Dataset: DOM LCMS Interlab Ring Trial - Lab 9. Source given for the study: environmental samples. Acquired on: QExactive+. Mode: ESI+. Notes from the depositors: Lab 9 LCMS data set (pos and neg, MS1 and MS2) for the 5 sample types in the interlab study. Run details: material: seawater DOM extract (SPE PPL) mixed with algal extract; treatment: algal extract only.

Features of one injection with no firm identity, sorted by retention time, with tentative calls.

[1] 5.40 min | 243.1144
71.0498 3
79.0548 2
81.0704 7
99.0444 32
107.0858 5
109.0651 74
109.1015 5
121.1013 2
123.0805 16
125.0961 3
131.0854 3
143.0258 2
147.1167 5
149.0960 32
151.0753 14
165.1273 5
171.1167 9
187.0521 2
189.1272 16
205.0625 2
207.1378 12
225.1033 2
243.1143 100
Best ion formula, uncertain: C13H20ClO2+. The call may need more than this one scan.
Annotated peaks: 243.1143 = C13H20ClO2+ precursor; 207.1378 = C13H19O2+ (HCl lost); 189.1272 = C13H17O+ (H3ClO lost); 171.1167 = C13H15+ (H5ClO2 lost); 165.1273 = C11H17O+ (C2H3ClO lost); 151.0753 = C9H11O2+ (C4H9Cl lost); 149.0960 = C10H13O+ (C3H7ClO lost); 147.1167 = C11H15+ (C2H5ClO2 lost); 131.0854 = C10H11+; 123.0805 = C8H11O+; 109.1015 = C8H13+; 109.0651 = C7H9O+; 107.0858 = C8H11+; 99.0444 = C5H7O2+; 81.0704 = C6H9+

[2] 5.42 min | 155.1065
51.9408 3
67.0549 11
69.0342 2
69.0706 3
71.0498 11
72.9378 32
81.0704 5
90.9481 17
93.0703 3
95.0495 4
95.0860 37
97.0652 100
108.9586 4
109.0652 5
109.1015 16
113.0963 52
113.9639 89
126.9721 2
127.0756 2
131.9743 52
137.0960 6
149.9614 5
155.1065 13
Ion C9H15O2+, likely [M+H]+ of C9H14O2; structure open.
Candidates for C9H14O2 [M+H]+, with the chance of each: non-7-ene-2,4-dione, CC=CCCC(=O)CC(C)=O 0.19; 4-methyloct-3-ene-2,7-dione, CC(=O)C=C(C)CCC(C)=O 0.11; 3-ethylideneheptane-2,6-dione, CC=C(CCC(C)=O)C(C)=O 0.08; none of these 0.62
Annotated peaks: 155.1065 = C9H15O2+ precursor; 137.0960 = C9H13O+ (H2O lost); 113.0963 = C7H13O+ (C2H2O lost); 109.1015 = C8H13+ (CH2O2 lost); 109.0652 = C7H9O+ (C2H6O lost); 97.0652 = C6H9O+ (C3H6O lost); 95.0860 = C7H11+ (C2H4O2 lost); 95.0495 = C6H7O+ (C3H8O lost); 81.0704 = C6H9+ (C3H6O2 lost); 71.0498 = C4H7O+ (C5H8O lost); 67.0549 = C5H7+ (C4H8O2 lost)

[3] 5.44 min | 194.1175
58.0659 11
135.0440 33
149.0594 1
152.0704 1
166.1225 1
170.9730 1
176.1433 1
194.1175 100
[M]+ of C11H16NO2; a weak lead is (4-carboxyphenyl)methyl-trimethylazanium, C[N+](C)(C)Cc1ccc(C(=O)O)cc1 or something close to it.
Candidates for C11H16NO2 [M]+, with the chance of each: (4-carboxyphenyl)methyl-trimethylazanium, C[N+](C)(C)Cc1ccc(C(=O)O)cc1 0.35; (3-carboxyphenyl)methyl-trimethylazanium, C[N+](C)(C)Cc1cccc(C(=O)O)c1 0.06; none of these 0.59
Annotated peaks: 194.1175 = C11H16NO2+ precursor; 166.1225 = C10H16NO+ (CO lost); 135.0440 = C8H7O2+ (C3H9N lost); 58.0659 = C3H8N+

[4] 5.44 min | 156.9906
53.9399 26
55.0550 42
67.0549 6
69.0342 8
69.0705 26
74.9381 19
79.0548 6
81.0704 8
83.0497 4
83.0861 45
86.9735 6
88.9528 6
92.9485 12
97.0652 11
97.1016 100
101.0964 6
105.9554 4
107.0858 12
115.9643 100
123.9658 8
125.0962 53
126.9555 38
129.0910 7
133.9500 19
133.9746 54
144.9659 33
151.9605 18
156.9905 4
Likely inorganic or metal-containing ion. A better scan would help confirm this.

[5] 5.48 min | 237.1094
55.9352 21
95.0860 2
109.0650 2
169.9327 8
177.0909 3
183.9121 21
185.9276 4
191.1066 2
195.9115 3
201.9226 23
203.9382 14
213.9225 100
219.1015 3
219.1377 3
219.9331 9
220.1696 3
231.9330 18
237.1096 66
The ion is C11H18NaO4+. This ion alone may not settle the call. Some main peaks are unassigned, so the spectrum may be mixed.

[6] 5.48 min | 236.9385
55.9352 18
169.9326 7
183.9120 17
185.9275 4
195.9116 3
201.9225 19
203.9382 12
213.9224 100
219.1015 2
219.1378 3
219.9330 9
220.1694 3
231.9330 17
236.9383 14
Likely inorganic or metal-containing ion.

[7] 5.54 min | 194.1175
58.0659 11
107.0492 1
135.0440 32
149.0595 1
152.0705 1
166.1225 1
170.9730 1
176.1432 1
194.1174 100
[M]+ of C11H16NO2; a weak lead is (4-carboxyphenyl)methyl-trimethylazanium, C[N+](C)(C)Cc1ccc(C(=O)O)cc1 or something close to it.
Candidates for C11H16NO2 [M]+, with the chance of each: (4-carboxyphenyl)methyl-trimethylazanium, C[N+](C)(C)Cc1ccc(C(=O)O)cc1 0.35; (3-carboxyphenyl)methyl-trimethylazanium, C[N+](C)(C)Cc1cccc(C(=O)O)c1 0.06; none of these 0.59
Annotated peaks: 194.1174 = C11H16NO2+ precursor; 135.0440 = C8H7O2+ (C3H9N lost); 58.0659 = C3H8N+

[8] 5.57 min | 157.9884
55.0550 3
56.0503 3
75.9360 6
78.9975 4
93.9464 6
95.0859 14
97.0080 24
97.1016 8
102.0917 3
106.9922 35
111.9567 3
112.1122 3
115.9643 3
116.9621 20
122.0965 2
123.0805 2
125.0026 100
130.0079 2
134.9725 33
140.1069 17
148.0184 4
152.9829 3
Reads as calcium adduct ion (CaC5H5NONa+).

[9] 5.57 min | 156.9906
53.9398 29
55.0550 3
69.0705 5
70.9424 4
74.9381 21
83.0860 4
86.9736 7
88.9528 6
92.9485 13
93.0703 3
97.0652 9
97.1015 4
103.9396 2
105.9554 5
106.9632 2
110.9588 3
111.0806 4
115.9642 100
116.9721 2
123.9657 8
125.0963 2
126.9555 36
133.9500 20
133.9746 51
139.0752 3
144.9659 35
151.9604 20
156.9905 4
Likely inorganic or metal-containing ion.

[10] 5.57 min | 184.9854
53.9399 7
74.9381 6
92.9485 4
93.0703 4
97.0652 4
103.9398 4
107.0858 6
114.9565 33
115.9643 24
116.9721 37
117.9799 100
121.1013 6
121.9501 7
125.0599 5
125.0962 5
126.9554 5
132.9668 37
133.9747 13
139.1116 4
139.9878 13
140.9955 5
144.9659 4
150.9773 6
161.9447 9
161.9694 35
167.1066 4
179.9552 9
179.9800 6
Likely inorganic or metal-containing ion.

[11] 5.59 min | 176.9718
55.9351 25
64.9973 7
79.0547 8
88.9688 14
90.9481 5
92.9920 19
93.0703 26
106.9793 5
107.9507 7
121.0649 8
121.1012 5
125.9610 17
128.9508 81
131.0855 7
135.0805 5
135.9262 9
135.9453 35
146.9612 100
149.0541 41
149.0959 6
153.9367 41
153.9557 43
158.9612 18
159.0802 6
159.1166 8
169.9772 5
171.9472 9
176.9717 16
Likely inorganic or metal-containing ion.

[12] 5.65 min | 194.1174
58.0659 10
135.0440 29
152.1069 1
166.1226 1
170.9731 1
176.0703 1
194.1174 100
[M]+ of C11H16NO2; a weak lead is (4-carboxyphenyl)methyl-trimethylazanium, C[N+](C)(C)Cc1ccc(C(=O)O)cc1 or something close to it.
Candidates for C11H16NO2 [M]+, with the chance of each: (4-carboxyphenyl)methyl-trimethylazanium, C[N+](C)(C)Cc1ccc(C(=O)O)cc1 0.35; (3-carboxyphenyl)methyl-trimethylazanium, C[N+](C)(C)Cc1cccc(C(=O)O)c1 0.06; none of these 0.59
Annotated peaks: 194.1174 = C11H16NO2+ precursor; 135.0440 = C8H7O2+ (C3H9N lost); 58.0659 = C3H8N+

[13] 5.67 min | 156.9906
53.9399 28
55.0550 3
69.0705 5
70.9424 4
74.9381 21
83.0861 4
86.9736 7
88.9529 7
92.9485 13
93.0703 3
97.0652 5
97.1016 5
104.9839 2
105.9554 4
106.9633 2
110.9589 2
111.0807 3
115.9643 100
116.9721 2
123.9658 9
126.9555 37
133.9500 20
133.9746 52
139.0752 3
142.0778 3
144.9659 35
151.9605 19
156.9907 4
Likely inorganic or metal-containing ion.

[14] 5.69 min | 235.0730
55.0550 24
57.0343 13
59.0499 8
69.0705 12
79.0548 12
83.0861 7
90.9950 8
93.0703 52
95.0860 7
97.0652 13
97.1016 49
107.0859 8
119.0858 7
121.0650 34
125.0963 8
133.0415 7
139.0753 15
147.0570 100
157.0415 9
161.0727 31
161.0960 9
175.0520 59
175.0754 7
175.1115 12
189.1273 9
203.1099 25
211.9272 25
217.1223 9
Best ion formula, uncertain: C10H16ClO4+. A better scan would help confirm this.
Annotated peaks: 175.0520 = C8H12ClO2+ (C2H4O2 lost); 161.0727 = C8H14ClO+ (C2H2O3 lost); 157.0415 = C8H10ClO+ (C2H6O3 lost); 147.0570 = C7H12ClO+ (C3H4O3 lost); 139.0753 = C8H11O2+ (C2H5ClO2 lost); 133.0415 = C6H10ClO+; 125.0963 = C8H13O+; 121.0650 = C8H9O+; 119.0858 = C9H11+; 107.0859 = C8H11+; 97.1016 = C7H13+; 97.0652 = C6H9O+; 95.0860 = C7H11+; 93.0703 = C7H9+; 90.9950 = C3H4ClO+; 83.0861 = C6H11+; 79.0548 = C6H7+; 69.0705 = C5H9+; 59.0499 = C3H7O+; 57.0343 = C3H5O+; 55.0550 = C4H7+

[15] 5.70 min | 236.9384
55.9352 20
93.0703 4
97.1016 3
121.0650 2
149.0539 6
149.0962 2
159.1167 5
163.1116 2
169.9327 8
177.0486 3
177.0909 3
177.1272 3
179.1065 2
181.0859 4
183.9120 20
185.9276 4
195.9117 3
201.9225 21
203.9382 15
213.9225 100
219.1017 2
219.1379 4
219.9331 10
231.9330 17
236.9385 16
Likely inorganic or metal-containing ion.

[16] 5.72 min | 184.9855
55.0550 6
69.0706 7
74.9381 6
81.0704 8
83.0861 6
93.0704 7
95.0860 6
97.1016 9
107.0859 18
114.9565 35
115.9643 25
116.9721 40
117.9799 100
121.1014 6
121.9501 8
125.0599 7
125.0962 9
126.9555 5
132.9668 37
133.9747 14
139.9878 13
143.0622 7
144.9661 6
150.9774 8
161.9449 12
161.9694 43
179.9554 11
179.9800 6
Likely inorganic or metal-containing ion.

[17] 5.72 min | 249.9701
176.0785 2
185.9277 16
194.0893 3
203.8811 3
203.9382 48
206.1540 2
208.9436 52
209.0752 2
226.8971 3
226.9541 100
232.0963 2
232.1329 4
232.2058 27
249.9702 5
Likely inorganic or metal-containing ion.

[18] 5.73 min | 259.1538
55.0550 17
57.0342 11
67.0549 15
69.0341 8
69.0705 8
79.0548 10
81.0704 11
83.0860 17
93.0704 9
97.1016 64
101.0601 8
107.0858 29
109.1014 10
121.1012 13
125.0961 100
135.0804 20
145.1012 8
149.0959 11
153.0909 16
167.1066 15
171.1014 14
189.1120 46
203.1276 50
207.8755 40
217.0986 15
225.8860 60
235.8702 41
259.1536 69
Ion C13H23O5+, likely [M+H]+ of C13H22O5; structure open.
Annotated peaks: 259.1536 = C13H23O5+ precursor; 203.1276 = C10H19O4+ (C3H4O lost); 189.1120 = C9H17O4+ (C4H6O lost); 171.1014 = C9H15O3+ (C4H8O2 lost); 167.1066 = C10H15O2+ (C3H8O3 lost); 153.0909 = C9H13O2+; 149.0959 = C10H13O+; 145.1012 = C11H13+; 135.0804 = C9H11O+; 125.0961 = C8H13O+; 121.1012 = C9H13+; 109.1014 = C8H13+; 107.0858 = C8H11+; 101.0601 = C5H9O2+; 97.1016 = C7H13+; 93.0704 = C7H9+; 83.0860 = C6H11+; 81.0704 = C6H9+; 79.0548 = C6H7+; 69.0705 = C5H9+; 69.0341 = C4H5O+; 67.0549 = C5H7+; 57.0342 = C3H5O+; 55.0550 = C4H7+

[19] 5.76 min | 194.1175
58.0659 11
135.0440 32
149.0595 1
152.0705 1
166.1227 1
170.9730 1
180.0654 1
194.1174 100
[M]+ of C11H16NO2; a weak lead is (4-carboxyphenyl)methyl-trimethylazanium, C[N+](C)(C)Cc1ccc(C(=O)O)cc1 or something close to it.
Candidates for C11H16NO2 [M]+, with the chance of each: (4-carboxyphenyl)methyl-trimethylazanium, C[N+](C)(C)Cc1ccc(C(=O)O)cc1 0.35; (3-carboxyphenyl)methyl-trimethylazanium, C[N+](C)(C)Cc1cccc(C(=O)O)c1 0.06; none of these 0.59
Annotated peaks: 194.1174 = C11H16NO2+ precursor; 135.0440 = C8H7O2+ (C3H9N lost); 58.0659 = C3H8N+
